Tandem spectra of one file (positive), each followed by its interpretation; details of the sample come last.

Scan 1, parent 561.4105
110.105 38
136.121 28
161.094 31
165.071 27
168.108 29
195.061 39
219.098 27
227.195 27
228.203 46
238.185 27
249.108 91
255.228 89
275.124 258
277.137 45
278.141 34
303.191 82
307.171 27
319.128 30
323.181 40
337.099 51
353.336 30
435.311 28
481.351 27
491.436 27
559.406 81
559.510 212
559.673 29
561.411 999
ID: Best ion formula, uncertain: C34H57O6+. This scan alone may not settle the call. RT 10.6 min.

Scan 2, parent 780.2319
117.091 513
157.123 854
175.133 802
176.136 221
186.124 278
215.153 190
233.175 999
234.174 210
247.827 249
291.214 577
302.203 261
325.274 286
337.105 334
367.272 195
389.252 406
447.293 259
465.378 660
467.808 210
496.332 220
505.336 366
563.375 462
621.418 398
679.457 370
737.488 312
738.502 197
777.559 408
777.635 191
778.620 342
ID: By mass alone: 157.123 C9H17O2+, 117.091 C6H13O2+. RT 10.5 min.

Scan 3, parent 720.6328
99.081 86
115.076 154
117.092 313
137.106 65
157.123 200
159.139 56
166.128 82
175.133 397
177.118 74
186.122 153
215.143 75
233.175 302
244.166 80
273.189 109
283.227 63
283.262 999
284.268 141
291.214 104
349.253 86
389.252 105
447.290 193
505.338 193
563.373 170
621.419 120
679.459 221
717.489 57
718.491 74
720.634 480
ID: By mass alone: 137.106 C8H13N2+, 115.076 C6H11O2+, 99.081 C6H11O+. RT 10.5 min.

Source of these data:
Organism or sample type: Homo sapiens
Acquired on: maXis
Study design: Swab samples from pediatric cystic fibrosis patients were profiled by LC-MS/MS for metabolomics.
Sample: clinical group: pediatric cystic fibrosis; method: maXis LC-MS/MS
Dataset: Pediatric CF samples
MassIVE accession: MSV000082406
